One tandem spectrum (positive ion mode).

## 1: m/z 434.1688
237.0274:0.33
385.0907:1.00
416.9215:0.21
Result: Ion formula probably C22H26F2N3O2S+. A better scan would help confirm this. Some main peaks are unassigned, so the spectrum may be mixed. Eluted at 10.1 min.

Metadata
Sample origin: Homo sapiens
Mass spectrometer: LTQ Velos ETD
This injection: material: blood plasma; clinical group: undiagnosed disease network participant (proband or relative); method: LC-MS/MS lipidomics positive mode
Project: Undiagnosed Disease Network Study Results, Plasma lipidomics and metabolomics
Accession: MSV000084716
